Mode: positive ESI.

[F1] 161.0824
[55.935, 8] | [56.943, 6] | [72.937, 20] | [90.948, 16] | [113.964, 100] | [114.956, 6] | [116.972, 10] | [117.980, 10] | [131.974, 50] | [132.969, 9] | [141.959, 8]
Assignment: Reads as inorganic or metal-containing ion. Estimated probability 0.80. RT = 0.0 min

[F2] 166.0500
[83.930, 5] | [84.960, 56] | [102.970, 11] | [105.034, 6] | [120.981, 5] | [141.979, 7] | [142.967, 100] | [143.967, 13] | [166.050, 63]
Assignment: Best ion formula, uncertain: C8H8NO3+. A better scan would help confirm this. Some main peaks are unassigned, so the spectrum may be mixed. RT = 0.1 min

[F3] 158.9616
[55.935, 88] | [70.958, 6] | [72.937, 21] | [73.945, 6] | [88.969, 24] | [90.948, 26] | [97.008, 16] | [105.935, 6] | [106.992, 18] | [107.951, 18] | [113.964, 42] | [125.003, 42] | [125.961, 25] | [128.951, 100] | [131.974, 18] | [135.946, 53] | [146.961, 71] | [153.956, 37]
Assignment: Reads as inorganic or metal-containing ion. Estimated probability 0.80. RT = 0.1 min

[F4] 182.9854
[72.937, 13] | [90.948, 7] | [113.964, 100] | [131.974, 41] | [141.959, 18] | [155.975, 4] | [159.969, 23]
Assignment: Reads as inorganic or metal-containing ion. Estimated probability 0.80. RT = 0.1 min

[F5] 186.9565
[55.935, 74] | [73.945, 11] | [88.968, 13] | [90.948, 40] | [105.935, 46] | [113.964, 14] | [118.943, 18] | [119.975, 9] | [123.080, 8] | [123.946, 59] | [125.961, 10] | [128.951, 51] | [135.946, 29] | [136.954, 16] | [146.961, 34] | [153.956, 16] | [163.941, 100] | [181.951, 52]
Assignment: Reads as inorganic or metal-containing ion. Estimated probability 0.80. RT = 0.1 min

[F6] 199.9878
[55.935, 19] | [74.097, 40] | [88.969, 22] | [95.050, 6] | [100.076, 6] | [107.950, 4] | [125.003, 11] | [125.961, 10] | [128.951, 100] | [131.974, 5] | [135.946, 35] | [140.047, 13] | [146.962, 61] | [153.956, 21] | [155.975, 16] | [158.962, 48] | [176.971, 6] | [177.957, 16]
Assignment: Probably not a sample metabolite as such: iron adduct ion, FeC5H8N2O3+. Estimated probability 0.95. RT = 0.1 min

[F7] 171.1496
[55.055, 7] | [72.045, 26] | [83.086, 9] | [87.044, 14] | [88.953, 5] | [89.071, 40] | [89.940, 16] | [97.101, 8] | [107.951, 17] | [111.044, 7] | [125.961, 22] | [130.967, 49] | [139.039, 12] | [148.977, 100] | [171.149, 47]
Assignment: Best ion formula, uncertain: C9H19N2O+. Some main peaks are unassigned, so the spectrum may be mixed. RT = 0.1 min

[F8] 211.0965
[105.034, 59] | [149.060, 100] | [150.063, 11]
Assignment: [M+H]+ of C11H14O4; a weak lead is 2-(2-Hydroxyethoxy)ethyl benzoate, O=C(OCCOCCO)c1ccccc1 or something close to it. Likely class: Benzene and substituted derivatives. Estimated probability 0.52. RT = 0.1 min.
Candidates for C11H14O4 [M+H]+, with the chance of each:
  2-(2-Hydroxyethoxy)ethyl benzoate, O=C(OCCOCCO)c1ccccc1 (0.44)
  not listed (0.56)

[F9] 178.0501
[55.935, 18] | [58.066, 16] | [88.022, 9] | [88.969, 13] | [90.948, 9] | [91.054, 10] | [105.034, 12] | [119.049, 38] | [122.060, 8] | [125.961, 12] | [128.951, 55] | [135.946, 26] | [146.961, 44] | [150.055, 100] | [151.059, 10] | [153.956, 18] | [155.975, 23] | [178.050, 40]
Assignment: Neutral losses: CO to 150.055. Best ion formula, uncertain: C9H8NO3+. RT = 0.1 min

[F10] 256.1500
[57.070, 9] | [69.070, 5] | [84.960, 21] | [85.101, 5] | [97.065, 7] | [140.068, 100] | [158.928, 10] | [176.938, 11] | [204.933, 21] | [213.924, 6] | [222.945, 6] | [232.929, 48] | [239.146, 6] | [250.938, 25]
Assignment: Fragments with one fitting formula: 57.070 C4H9+. Formula: undetermined. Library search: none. RT = 0.1 min

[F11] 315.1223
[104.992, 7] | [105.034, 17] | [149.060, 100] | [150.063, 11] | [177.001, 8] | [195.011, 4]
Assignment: [M+H]+ of C18H18O5, probably Diethylene glycol dibenzoate, O=C(OCCOCCOC(=O)c1ccccc1)c1ccccc1. A better scan would help confirm this. Estimated probability 0.72. RT = 0.2 min.
Candidates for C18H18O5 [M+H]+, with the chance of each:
  Diethylene glycol dibenzoate, O=C(OCCOCCOC(=O)c1ccccc1)c1ccccc1 (0.72)
  not listed (0.28)

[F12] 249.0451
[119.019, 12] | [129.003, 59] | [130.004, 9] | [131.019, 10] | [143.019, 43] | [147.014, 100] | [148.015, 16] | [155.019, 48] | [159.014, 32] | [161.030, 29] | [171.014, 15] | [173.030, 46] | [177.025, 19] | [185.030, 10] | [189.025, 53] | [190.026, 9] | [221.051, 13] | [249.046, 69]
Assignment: Neutral losses: CO to 221.051, C2H4O2 to 189.025. Formula: undetermined. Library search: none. RT = 0.3 min

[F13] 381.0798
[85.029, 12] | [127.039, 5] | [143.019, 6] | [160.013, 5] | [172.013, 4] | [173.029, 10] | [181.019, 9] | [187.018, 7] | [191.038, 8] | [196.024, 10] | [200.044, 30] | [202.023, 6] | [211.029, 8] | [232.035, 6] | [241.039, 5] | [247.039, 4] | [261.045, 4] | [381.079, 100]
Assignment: Best ion formula, uncertain: C15H18NaO10+. A better scan would help confirm this. Estimated probability 0.77. RT = 0.3 min

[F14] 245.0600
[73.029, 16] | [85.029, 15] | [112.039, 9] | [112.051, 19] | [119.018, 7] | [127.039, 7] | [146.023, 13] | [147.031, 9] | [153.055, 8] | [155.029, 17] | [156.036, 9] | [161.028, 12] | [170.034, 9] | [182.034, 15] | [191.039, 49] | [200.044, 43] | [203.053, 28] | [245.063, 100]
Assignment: Fragments with one fitting formula: 127.039 C6H7O3+, 112.039 C5H6NO2+, 85.029 C4H5O2+, 73.029 C3H5O2+. Formula: undetermined. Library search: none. RT = 0.3 min

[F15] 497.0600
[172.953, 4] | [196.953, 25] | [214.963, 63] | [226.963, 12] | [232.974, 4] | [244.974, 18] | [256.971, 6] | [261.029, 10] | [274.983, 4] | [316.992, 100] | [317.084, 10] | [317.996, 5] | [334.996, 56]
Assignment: Reads as inorganic or metal-containing ion. Estimated probability 0.80. RT = 0.3 min

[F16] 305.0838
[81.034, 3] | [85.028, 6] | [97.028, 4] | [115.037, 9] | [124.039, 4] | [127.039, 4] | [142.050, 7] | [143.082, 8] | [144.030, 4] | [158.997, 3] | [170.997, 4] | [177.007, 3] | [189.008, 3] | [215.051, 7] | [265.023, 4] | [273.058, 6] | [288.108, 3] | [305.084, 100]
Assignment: Neutral losses: CH4O to 273.058. Ion C10H18NaO9+, likely [M+Na]+ of C10H18O9; structure open. RT = 0.3 min

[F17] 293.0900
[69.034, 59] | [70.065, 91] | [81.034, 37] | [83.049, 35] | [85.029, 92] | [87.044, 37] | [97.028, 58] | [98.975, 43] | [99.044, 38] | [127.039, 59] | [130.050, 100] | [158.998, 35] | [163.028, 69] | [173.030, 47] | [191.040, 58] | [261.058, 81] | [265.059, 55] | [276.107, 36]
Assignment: Neutral losses: C2H4 to 265.059. Fragments with one fitting formula: 130.050 C5H8NO3+, 87.044 C4H7O2+, 85.029 C4H5O2+, 70.065 C4H8N+, 69.034 C4H5O+. Possible markers: 70.065 (proline immonium). Formula: undetermined. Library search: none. RT = 0.3 min

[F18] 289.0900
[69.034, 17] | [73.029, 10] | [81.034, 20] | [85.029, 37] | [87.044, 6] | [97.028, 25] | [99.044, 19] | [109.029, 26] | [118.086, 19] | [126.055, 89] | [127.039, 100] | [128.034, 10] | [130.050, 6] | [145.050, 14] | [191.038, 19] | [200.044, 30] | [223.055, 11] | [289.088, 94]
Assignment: Fragments with one fitting formula: 130.050 C5H8NO3+, 128.034 C5H6NO3+, 118.086 C5H12NO2+, 87.044 C4H7O2+, 85.029 C4H5O2+, 81.034 C5H5O+, 73.029 C3H5O2+, 69.034 C4H5O+. Formula: undetermined. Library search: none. RT = 0.3 min

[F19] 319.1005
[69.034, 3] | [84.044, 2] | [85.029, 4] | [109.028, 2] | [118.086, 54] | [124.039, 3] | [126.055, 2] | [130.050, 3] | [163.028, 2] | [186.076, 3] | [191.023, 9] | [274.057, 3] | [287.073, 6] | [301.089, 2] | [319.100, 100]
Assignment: Reads as metal adduct ion. Estimated probability 0.56. RT = 0.3 min

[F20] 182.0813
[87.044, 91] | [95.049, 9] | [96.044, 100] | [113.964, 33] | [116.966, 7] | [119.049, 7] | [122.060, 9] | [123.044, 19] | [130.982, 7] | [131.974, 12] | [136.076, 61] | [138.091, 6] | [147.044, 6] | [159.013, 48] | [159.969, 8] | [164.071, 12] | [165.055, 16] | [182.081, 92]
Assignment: Neutral losses: NH3 to 165.055, H2O to 164.071, CH2O2 to 136.076. [M+H]+ of C9H11NO3; best candidate, uncertain: Tyrosine, NC(Cc1ccc(O)cc1)C(=O)O. Estimated probability 0.65. RT = 0.3 min.
Candidates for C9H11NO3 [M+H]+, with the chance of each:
  Tyrosine, NC(Cc1ccc(O)cc1)C(=O)O (0.65)
  not listed (0.35)

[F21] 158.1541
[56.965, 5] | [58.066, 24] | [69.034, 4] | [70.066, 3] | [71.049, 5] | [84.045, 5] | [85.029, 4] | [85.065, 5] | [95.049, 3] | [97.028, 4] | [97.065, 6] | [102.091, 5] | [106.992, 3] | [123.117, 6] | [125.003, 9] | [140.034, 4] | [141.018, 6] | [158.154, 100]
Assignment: Neutral losses: H2O + NH3 to 123.117, C4H8 to 102.091. Ion C9H20NO+, likely [M+H]+ of C9H19NO; structure open. RT = 0.3 min

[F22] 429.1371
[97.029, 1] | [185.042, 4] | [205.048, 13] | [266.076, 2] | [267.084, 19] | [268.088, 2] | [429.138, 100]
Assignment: Neutral losses: C6H10O5 to 267.084. [M+Na]+ of C17H26O11; a weak lead is COc1cc(C(O)C(O)CO)cc(OC)c1OC1OC(CO)C(O)C(O)C1O or something close to it. Likely class: Organooxygen compounds. Estimated probability 0.69. RT = 0.4 min.
Candidates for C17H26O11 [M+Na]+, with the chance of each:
  COc1cc(C(O)C(O)CO)cc(OC)c1OC1OC(CO)C(O)C(O)C1O (0.69)
  not listed (0.31)

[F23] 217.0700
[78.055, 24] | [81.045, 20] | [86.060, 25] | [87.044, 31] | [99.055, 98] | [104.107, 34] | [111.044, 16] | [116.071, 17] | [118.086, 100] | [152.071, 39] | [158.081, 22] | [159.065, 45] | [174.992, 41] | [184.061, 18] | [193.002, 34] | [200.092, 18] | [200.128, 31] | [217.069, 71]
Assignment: Fragments with one fitting formula: 111.044 C6H7O2+, 99.055 C4H7N2O+, 87.044 C4H7O2+, 86.060 C4H8NO+, 81.045 C4H5N2+, 78.055 C2H8NO2+. Formula: undetermined. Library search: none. RT = 0.4 min

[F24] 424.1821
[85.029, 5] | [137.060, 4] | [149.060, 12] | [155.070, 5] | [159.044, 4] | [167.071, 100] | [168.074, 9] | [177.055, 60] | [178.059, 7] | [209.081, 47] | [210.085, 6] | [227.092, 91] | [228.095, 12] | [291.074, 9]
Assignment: [M+NH4]+ of C17H26O11; a weak lead is COc1cc(C(O)C(CO)OC2OC(CO)C(O)C(O)C2O)cc(OC)c1O or something close to it. Estimated probability 0.51. RT = 0.4 min.
Candidates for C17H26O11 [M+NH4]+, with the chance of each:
  COc1cc(C(O)C(O)CO)cc(OC)c1OC1OC(CO)C(O)C(O)C1O (0.15)
  COc1cc(C(O)C(CO)OC2OC(CO)C(O)C(O)C2O)cc(OC)c1O (0.13)
  COc1cc(C(OC2OC(CO)C(O)C(O)C2O)C(O)CO)cc(OC)c1O (0.12)
  COc1cc(C(O)C(O)COC2OC(CO)C(O)C(O)C2O)cc(OC)c1O (0.03)
  not listed (0.57)

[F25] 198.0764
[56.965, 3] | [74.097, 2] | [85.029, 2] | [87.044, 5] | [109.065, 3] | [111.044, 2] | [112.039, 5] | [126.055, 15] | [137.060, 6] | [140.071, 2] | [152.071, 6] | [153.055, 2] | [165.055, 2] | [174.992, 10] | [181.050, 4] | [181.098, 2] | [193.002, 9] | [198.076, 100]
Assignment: Probably not a sample metabolite as such: calcium adduct ion, CaC3H16N3O4+. Estimated probability 0.56. RT = 0.4 min

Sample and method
Sample origin: Homo sapiens
Acquired on: Q Exactive
Study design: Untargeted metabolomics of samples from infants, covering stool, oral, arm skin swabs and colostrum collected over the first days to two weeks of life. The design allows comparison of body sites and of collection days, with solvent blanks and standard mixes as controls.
Extract: ethanol-water (9:1)
Time: day 4
Method: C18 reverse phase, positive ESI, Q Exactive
Material: arm skin swab
MassIVE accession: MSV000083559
